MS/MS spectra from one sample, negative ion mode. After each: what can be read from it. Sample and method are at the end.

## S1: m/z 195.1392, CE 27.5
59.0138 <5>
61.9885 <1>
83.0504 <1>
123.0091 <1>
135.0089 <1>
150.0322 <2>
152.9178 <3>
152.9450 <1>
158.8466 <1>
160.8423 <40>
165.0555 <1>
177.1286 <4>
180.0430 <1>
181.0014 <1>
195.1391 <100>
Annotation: The ion is C12H19O2-.

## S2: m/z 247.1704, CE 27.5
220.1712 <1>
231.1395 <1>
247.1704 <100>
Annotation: C16H23O2-; most likely C16H24O2 as [M-H]-. No structure assigned.

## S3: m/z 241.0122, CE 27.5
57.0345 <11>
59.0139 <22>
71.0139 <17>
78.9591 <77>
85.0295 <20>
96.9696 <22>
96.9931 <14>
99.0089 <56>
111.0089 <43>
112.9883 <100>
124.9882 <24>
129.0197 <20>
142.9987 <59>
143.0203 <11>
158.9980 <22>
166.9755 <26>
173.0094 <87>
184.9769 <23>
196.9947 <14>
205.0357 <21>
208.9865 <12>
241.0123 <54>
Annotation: Neutral losses: CH4O to 208.9865, C6H10O5 to 78.9591. Candidate ion formulas, none certain: C6H10O8P- 0.58; C7H10ClO7- 0.09. If right, neutral C6H11O8P, [M-H]-. Assuming C6H10O8P-: peaks explained: 208.9865 C5H6O7P-, 166.9755 C3H4O6P-, 142.9987 C5H3O5-, 129.0197 C5H5O4-, 112.9883 C4HO4-, 111.0089 C5H3O3-, 99.0089 C4H3O3-, 96.9931 C4HO3-, 96.9696 H2O4P-, 85.0295 C4H5O2-, 78.9591 O3P-, 71.0139 C3H3O2-, 59.0139 C2H3O2-, 57.0345 C3H5O-.

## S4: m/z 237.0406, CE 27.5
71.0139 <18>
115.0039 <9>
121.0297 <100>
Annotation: [M-H]- of C11H10O6; best candidate, uncertain: 2-(benzoyloxy)butanedioic acid, O=C(O)CC(OC(=O)c1ccccc1)C(=O)O.
Peak formulas, by exact mass: 71.0139 = C3H3O2- | 115.0039 = C4H3O4- | 121.0297 = C7H5O2-
Structure candidates for C11H10O6 [M-H]-, most likely first: 2-(benzoyloxy)butanedioic acid, O=C(O)CC(OC(=O)c1ccccc1)C(=O)O 70% | none of these 30%

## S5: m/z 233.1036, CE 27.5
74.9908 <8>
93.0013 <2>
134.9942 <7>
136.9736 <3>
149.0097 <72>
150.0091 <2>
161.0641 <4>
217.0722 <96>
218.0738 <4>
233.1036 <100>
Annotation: Candidate ion formulas, none certain: C11H21OS2- 0.74. If right, neutral C11H22OS2, [M-H]-. Assuming C11H21OS2-: fragment formulas: 217.0722 C10H17OS2-, 149.0097 C5H9OS2-, 134.9942 C4H7OS2-, 74.9908 C2H3OS-.

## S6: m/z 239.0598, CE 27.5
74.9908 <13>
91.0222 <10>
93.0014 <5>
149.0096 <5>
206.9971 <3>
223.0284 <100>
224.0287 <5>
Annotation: Candidate ion formulas, none certain: C8H15O6S- 0.58. If right, neutral C8H16O6S, [M-H]-. Assuming C8H15O6S-: main product ions: 223.0284 C7H11O6S-, 149.0096 C4H5O6-, 93.0014 C2H5O2S-, 91.0222 C3H7OS-, 74.9908 C2H3OS-.

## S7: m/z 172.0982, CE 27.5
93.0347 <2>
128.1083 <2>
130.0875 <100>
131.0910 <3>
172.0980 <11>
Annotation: [M-H]- of C8H15NO3; a weak lead is N-acetyl-l-leucine, CC(=O)NC(CC(C)C)C(=O)O or something close to it. Class: Carboxylic acids and derivatives.
Peak formulas, by exact mass: 130.0875 = C6H12NO2- (C2H2O lost) | 172.0980 = C8H14NO3- (precursor)
Structure candidates for C8H15NO3 [M-H]-, most likely first: N-acetyl-l-leucine, CC(=O)NC(CC(C)C)C(=O)O 52% | N-Acetyl-allo-isoleucine, CCC(C)C(NC(C)=O)C(=O)O 19% | none of these 29%

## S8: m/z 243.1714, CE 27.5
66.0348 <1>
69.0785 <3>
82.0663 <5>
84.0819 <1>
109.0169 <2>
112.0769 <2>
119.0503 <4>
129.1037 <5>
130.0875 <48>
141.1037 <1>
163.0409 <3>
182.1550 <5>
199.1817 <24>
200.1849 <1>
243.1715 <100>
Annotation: C12H23N2O3-; most likely C12H24N2O3 as [M-H]-. No structure assigned. Class: Carboxylic acids and derivatives.
Peak formulas, by exact mass: 82.0663 = C5H8N- | 119.0503 = C8H7O- | 129.1037 = C6H13N2O- | 130.0875 = C6H12NO2- | 182.1550 = C11H20NO- (CH3NO2 lost) | 199.1817 = C11H23N2O- (CO2 lost) | 243.1715 = C12H23N2O3- (precursor)
Structure candidates for C12H24N2O3 [M-H]-, most likely first: Leucylleucine, CC(C)CC(N)C(=O)NC(CC(C)C)C(=O)O 30% | H-Leu-Ile-OH, CCC(C)C(NC(=O)C(N)CC(C)C)C(=O)O 13% | H-Ile-Leu-OH, CCC(C)C(N)C(=O)NC(CC(C)C)C(=O)O 5% | Isoleucylisoleucine, CCC(C)C(N)C(=O)NC(C(=O)O)C(C)CC 4% | none of these 48%

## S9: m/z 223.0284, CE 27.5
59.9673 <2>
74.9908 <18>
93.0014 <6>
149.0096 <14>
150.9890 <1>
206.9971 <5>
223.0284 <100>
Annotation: Candidate ion formulas, none certain: C7H11O6S- 0.79. If right, neutral C7H12O6S, [M-H]-. Assuming C7H11O6S-: peaks explained: 206.9971 C6H7O6S-, 149.0096 C4H5O6-, 93.0014 C2H5O2S-, 74.9908 C2H3OS-.

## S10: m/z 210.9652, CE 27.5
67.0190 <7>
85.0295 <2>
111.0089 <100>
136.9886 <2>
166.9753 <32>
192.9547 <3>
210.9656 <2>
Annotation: Neutral losses: CO2 to 166.9753. Candidate ion formulas, none certain: C5H4ClO7- 0.10.

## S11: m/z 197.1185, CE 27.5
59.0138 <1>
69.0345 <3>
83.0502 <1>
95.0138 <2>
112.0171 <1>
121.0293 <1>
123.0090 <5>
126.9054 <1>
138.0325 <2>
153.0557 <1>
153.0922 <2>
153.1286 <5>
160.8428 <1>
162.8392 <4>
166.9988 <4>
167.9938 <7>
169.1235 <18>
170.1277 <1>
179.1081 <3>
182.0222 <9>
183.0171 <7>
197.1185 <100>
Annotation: Best ion formula, uncertain: C11H17O3-.

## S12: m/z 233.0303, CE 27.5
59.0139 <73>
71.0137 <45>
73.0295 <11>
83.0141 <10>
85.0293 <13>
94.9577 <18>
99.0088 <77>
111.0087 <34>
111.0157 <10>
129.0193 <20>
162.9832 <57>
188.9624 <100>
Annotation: C8H9O8-; most likely C8H10O8 as [M-H]-. No structure assigned.
Peak formulas, by exact mass: 59.0139 = C2H3O2- | 71.0137 = C3H3O2- | 73.0295 = C3H5O2- | 83.0141 = C4H3O2- | 85.0293 = C4H5O2- | 99.0088 = C4H3O3- | 111.0087 = C5H3O3- | 129.0193 = C5H5O4-

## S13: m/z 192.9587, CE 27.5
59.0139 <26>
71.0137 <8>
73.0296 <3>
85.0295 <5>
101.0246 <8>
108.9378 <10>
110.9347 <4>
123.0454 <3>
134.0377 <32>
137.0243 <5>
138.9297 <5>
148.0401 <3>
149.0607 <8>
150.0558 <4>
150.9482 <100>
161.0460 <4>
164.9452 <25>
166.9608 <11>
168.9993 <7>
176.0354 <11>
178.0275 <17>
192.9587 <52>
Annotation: Neutral losses: C2H2O to 150.9482.

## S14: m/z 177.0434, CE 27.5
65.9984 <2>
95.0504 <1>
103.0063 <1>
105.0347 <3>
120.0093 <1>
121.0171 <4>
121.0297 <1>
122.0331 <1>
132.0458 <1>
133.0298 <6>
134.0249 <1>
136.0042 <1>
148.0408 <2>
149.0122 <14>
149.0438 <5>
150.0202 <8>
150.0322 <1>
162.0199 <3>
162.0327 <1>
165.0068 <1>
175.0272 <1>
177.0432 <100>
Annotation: Neutral losses: C2H4 to 149.0122. Small ions: 95.0504 C6H7O-.

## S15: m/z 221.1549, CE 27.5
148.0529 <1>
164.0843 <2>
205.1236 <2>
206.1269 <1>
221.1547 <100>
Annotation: [M-H]- of C14H22O2; best candidate, uncertain: 2,5-Di-tert-butylhydroquinone, CC(C)(C)c1cc(O)c(C(C)(C)C)cc1O.
Peak formulas, by exact mass: 164.0843 = C10H12O2-• | 205.1236 = C13H17O2- (CH4 lost) | 221.1547 = C14H21O2- (precursor)
Structure candidates for C14H22O2 [M-H]-, most likely first: 2,5-Di-tert-butylhydroquinone, CC(C)(C)c1cc(O)c(C(C)(C)C)cc1O 54% | 2,6-Di-tert-butylhydroquinone, CC(C)(C)c1cc(O)cc(C(C)(C)C)c1O 21% | 3,5-ditert-butylbenzene-1,2-diol, CC(C)(C)c1cc(O)c(O)c(C(C)(C)C)c1 5% | none of these 20%

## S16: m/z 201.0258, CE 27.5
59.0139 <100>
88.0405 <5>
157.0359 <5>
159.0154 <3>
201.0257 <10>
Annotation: Candidate ion formulas, none certain: C5H13O4S2- 0.14.

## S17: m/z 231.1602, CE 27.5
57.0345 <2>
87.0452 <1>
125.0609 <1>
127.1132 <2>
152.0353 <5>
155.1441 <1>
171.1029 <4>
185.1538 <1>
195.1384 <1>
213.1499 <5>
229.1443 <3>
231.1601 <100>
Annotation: The ion is C12H23O4-.
Peak formulas, by exact mass: 57.0345 = C3H5O- | 87.0452 = C4H7O2- | 125.0609 = C7H9O2- | 127.1132 = C8H15O- | 155.1441 = C10H19O- (C2H4O3 lost) | 171.1029 = C9H15O3- (C3H8O lost) | 195.1384 = C12H19O2- (2 H2O lost) | 213.1499 = C12H21O3- (H2O lost) | 231.1601 = C12H23O4- (precursor)

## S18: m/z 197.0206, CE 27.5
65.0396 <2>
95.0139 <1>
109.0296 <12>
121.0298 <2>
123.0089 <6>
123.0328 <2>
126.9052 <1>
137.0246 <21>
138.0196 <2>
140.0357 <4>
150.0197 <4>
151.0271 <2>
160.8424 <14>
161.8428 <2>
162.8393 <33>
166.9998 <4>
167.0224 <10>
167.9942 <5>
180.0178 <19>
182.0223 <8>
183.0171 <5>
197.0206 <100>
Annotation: The ion is C7H5N2O5-.

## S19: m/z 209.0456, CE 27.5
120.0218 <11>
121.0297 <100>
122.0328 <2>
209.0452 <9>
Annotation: [M-H]- of C10H10O5; best candidate, uncertain: 4-[(2-hydroxyethoxy)carbonyl]benzoic acid, O=C(O)c1ccc(C(=O)OCCO)cc1.
Peak formulas, by exact mass: 120.0218 = C7H4O2-• | 121.0297 = C7H5O2- (C3H4O3 lost) | 209.0452 = C10H9O5- (precursor)
Structure candidates for C10H10O5 [M-H]-, most likely first: 4-[(2-hydroxyethoxy)carbonyl]benzoic acid, O=C(O)c1ccc(C(=O)OCCO)cc1 51% | none of these 49%

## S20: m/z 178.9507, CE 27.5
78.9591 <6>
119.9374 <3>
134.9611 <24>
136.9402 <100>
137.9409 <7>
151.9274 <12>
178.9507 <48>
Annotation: Likely inorganic or metal-containing ion.

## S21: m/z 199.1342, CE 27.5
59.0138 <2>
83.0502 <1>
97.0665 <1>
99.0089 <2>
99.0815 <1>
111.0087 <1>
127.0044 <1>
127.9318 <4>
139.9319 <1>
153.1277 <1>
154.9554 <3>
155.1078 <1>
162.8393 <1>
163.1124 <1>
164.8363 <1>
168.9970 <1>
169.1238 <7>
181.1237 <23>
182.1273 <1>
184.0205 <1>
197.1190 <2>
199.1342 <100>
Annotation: A weak lead: FA 11:1;O, C11H20O3, [M-H]-.
Peak formulas, by exact mass: 59.0138 = C2H3O2- | 99.0089 = C4H3O3- | 99.0815 = C6H11O- | 155.1078 = C9H15O2- (C2H4O lost) | 169.1238 = C10H17O2- (CH2O lost) | 181.1237 = C11H17O2- (H2O lost) | 199.1342 = C11H19O3- (precursor)

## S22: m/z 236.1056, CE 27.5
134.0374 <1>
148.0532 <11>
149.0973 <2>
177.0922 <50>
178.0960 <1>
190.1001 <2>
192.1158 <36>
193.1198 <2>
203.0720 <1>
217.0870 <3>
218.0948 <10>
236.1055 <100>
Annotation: Neutral losses: H2O to 218.0948, CO2 to 192.1158. Candidate ion formulas, none certain: C10H19ClNO3- 0.21.

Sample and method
Study organism: Aconitum carmichaelii
Acquired on: Q Exactive
Project: Reference metabolome of Aconitum carmichaelii, several tissues, redundant spectra removed
